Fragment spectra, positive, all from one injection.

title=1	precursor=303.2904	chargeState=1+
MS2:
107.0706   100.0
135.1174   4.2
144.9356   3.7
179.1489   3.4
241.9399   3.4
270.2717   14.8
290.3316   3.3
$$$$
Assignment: Tentative composition C18H39O3+. Retention time: 10.1 min.
Peak assignments: 107.0706 C4H11O3+; 135.1174 C10H15+
Structure candidates for C18H38O3 [M+H]+, most likely first: 2-(2-tetradecan-7-yloxyethoxy)ethanol, CCCCCCCC(CCCCCC)OCCOCCO: 0.09; 5-butoxyperoxy-5-butyldecane, CCCCCC(CCCC)(CCCC)OOOCCCC: 0.03; other: 0.88

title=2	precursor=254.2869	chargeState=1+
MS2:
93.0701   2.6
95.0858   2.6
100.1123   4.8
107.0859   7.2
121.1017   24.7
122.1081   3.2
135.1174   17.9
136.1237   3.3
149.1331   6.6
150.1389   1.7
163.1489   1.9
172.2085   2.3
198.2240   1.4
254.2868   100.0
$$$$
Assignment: No confident formula. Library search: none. Retention time: 10.1 min.

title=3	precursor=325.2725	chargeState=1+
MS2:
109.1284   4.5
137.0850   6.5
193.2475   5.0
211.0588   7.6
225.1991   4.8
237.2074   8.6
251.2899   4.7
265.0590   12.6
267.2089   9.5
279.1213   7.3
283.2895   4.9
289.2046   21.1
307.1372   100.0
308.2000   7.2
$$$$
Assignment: Ion formula C18H38NaO3+; adduct and structure open. Another ion of the same compound would help confirm this. Some main peaks are unassigned, so the spectrum may be mixed. Retention time: 10.1 min.

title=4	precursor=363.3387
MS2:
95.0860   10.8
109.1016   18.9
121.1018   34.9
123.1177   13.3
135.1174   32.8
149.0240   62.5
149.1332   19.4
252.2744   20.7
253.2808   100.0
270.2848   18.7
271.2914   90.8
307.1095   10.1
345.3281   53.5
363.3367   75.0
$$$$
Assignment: Losses from the precursor: H2O to 345.3281. Fragments with one fitting formula: 149.1332 C11H17+, 135.1174 C10H15+, 123.1177 C9H15+, 121.1018 C9H13+, 109.1016 C8H13+, 95.0860 C7H11+. No confident formula. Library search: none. Retention time: 10.1 min.

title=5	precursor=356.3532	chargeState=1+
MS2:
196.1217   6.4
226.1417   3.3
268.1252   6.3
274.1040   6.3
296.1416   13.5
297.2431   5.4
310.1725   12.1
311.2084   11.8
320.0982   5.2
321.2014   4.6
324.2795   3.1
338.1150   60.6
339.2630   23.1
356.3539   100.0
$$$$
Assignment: Tentative composition C22H46NO2+. Some main peaks are unassigned, so the spectrum may be mixed. Retention time: 10.2 min.

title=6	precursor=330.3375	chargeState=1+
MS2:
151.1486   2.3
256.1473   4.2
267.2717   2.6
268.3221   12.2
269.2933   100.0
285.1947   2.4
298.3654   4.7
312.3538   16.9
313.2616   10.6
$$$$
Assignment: Ion formula C20H44NO2+; adduct and structure open. This scan alone may not settle the call. Some main peaks are unassigned, so the spectrum may be mixed. Retention time: 10.2 min.

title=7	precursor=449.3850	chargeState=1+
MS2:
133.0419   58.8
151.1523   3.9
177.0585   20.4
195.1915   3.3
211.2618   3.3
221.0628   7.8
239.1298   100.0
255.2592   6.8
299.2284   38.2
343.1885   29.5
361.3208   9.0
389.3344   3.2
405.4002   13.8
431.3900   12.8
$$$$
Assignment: Ion formula C25H53O6+; adduct and structure open. This scan alone may not settle the call. Some main peaks are unassigned, so the spectrum may be mixed. Retention time: 10.2 min.

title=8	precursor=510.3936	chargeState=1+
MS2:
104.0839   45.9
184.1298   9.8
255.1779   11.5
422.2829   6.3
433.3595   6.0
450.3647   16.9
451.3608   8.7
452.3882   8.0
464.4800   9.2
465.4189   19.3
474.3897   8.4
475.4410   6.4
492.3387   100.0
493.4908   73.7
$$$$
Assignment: Tentative composition C26H57NO6P+. Some main peaks are unassigned, so the spectrum may be mixed. Retention time: 10.3 min.

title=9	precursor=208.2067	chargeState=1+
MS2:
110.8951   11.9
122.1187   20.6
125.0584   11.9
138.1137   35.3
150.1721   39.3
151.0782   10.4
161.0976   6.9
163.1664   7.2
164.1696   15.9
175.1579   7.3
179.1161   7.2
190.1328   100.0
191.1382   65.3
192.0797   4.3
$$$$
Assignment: Tentative composition C14H26N+. Some main peaks are unassigned, so the spectrum may be mixed. Retention time: 10.3 min.

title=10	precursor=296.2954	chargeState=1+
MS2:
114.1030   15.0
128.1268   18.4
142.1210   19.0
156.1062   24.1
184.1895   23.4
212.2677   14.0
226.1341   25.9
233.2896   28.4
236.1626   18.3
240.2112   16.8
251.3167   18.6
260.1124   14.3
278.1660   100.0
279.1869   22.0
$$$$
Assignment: Tentative composition C19H38NO+. This scan alone may not settle the call. Some main peaks are unassigned, so the spectrum may be mixed. Retention time: 10.4 min.

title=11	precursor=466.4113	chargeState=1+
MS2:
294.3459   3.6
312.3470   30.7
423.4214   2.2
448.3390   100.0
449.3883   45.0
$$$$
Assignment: Ion formula C25H56NO6+; adduct and structure open. This scan alone may not settle the call. Some main peaks are unassigned, so the spectrum may be mixed. Retention time: 10.4 min.

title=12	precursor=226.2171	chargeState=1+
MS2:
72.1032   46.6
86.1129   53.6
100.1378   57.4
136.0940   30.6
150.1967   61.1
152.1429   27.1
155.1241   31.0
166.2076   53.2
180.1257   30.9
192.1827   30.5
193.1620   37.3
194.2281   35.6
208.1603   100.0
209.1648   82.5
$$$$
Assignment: Tentative composition C14H28NO+. Another ion of the same compound would help confirm this. Some main peaks are unassigned, so the spectrum may be mixed. Retention time: 10.4 min.

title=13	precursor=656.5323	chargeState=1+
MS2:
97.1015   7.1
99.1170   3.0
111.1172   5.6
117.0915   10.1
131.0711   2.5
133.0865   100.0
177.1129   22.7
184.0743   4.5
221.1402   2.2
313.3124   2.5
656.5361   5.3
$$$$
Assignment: Tentatively CCCCCCCCCCCCCCCCOCCOCCOCCOCCOCCOCCOCCOCCOCCO or a related isomer (C34H70O10, [M+NH4]+). Likely class: Organooxygen compounds. Retention time: 10.4 min.
Peak assignments: 97.1015 C7H13+; 111.1172 C8H15+; 117.0915 C6H13O2+; 656.5361 C34H74NO10+ precursor
Structure candidates for C34H70O10 [M+NH4]+, most likely first: CCCCCCCCCCCCCCCCOCCOCCOCCOCCOCCOCCOCCOCCOCCO: 0.63; other: 0.37

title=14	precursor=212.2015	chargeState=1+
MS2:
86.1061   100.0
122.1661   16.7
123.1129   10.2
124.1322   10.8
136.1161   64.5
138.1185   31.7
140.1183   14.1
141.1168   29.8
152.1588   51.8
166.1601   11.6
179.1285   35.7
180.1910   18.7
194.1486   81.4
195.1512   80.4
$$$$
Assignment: Tentative composition C13H26NO+. Some main peaks are unassigned, so the spectrum may be mixed. Retention time: 10.4 min.

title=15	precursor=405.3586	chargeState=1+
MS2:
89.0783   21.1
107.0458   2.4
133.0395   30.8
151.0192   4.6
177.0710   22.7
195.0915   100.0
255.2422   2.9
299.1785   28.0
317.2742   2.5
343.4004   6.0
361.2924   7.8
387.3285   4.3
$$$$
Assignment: Ion formula C23H49O5+; adduct and structure open. This scan alone may not settle the call. Some main peaks are unassigned, so the spectrum may be mixed. Retention time: 10.5 min.

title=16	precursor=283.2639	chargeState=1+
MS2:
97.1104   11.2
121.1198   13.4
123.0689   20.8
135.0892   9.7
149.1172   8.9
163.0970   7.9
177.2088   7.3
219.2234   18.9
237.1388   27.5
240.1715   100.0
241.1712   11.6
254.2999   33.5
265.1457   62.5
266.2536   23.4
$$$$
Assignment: Tentative composition C18H35O2+. Some main peaks are unassigned, so the spectrum may be mixed. Retention time: 10.5 min.

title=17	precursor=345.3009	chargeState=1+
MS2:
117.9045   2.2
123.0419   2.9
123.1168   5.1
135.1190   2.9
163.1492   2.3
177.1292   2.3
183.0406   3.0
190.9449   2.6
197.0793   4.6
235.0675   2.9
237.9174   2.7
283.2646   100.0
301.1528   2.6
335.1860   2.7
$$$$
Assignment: C20H41O4+; most likely C20H40O4 as [M+H]+. No structure assigned. Retention time: 10.5 min.
Peak assignments: 123.1168 C9H15+; 283.2646 C18H35O2+ (C2H6O2 lost)

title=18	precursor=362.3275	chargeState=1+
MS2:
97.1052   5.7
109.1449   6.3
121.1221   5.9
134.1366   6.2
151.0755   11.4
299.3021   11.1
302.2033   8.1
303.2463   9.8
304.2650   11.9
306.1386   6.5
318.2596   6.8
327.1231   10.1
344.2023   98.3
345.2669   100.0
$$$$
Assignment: Tentative composition C20H44NO4+. This scan alone may not settle the call. Some main peaks are unassigned, so the spectrum may be mixed. Retention time: 10.6 min.

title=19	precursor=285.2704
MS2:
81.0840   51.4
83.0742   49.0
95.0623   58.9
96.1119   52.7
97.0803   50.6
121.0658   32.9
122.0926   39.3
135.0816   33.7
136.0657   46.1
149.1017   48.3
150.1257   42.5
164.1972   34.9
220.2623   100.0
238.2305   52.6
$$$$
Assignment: No confident formula. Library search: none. Retention time: 10.6 min.

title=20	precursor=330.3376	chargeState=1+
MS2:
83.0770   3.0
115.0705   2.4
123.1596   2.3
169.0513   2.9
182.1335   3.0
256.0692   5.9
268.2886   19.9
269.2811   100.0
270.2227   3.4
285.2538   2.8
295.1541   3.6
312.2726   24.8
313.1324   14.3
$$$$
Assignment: Tentative composition C20H44NO2+. Some main peaks are unassigned, so the spectrum may be mixed. Retention time: 10.6 min.

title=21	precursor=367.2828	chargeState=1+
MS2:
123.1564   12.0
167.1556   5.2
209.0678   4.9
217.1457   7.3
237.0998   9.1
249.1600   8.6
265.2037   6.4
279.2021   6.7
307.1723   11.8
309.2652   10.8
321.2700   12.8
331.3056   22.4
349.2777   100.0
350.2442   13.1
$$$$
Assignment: Ion formula C20H40NaO4+; adduct and structure open. Another ion of the same compound would help confirm this. Retention time: 10.7 min.

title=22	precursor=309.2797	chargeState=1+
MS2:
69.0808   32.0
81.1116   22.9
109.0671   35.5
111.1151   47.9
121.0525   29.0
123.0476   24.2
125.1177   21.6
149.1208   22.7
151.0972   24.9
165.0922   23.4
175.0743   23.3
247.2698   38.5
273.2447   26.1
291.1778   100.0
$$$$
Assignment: Tentative composition C20H37O2+. Some main peaks are unassigned, so the spectrum may be mixed. Retention time: 10.8 min.

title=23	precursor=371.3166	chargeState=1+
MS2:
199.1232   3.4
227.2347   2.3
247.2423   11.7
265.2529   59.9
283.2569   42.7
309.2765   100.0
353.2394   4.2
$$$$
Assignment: Tentative composition C22H43O4+. Retention time: 10.8 min.

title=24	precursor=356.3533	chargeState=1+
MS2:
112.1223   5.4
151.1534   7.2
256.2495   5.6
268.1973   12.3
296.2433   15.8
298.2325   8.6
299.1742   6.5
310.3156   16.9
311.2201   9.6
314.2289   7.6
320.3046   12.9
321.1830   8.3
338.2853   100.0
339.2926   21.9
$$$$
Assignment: Tentative composition C22H46NO2+. Retention time: 10.8 min.

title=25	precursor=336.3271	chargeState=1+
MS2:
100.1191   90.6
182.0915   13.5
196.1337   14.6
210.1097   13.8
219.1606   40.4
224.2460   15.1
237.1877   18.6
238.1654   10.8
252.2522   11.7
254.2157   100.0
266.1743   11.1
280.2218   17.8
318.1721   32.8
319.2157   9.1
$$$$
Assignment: Tentative composition C22H42NO+. This scan alone may not settle the call. Some main peaks are unassigned, so the spectrum may be mixed. Retention time: 10.8 min.

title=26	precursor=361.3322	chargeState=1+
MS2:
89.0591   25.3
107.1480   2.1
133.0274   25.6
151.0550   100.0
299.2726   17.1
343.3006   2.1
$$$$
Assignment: Ion formula C21H45O4+; adduct and structure open. This scan alone may not settle the call. Retention time: 10.8 min.

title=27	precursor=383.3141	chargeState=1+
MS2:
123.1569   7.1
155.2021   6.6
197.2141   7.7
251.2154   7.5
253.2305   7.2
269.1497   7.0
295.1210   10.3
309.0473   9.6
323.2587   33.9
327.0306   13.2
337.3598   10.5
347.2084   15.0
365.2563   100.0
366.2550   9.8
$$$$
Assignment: Ion formula C21H44NaO4+; adduct and structure open. Another ion of the same compound would help confirm this. Retention time: 10.8 min.

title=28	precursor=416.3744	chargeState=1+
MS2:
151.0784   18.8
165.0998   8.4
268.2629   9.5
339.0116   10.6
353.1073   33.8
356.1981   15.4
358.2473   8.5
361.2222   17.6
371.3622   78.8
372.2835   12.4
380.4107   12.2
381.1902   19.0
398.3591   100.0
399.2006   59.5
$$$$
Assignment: Tentative composition C24H50NO4+. Some main peaks are unassigned, so the spectrum may be mixed. Retention time: 10.9 min.

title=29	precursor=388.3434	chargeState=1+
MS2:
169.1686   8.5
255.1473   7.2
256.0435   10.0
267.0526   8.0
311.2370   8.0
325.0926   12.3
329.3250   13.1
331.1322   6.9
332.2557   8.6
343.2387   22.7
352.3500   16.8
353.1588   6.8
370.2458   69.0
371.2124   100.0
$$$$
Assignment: Tentative composition C22H46NO4+. This scan alone may not settle the call. Some main peaks are unassigned, so the spectrum may be mixed. Retention time: 11.0 min.

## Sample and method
Species: Homo sapiens
Instrument: LTQ Orbitrap Velos
Preparation in this study: Bligh-Dyer chloroform/methanol/water extraction with internal standards; reverse-phase CSH C18 LC-MS/MS on Velos Orbitrap, positive mode, 34 min gradient.
Strain: HEK293T-ACE2
Time: 24 h
Material: cells
Treatment: SARS-CoV-2 infection (USA-WA1/2020)
Dataset: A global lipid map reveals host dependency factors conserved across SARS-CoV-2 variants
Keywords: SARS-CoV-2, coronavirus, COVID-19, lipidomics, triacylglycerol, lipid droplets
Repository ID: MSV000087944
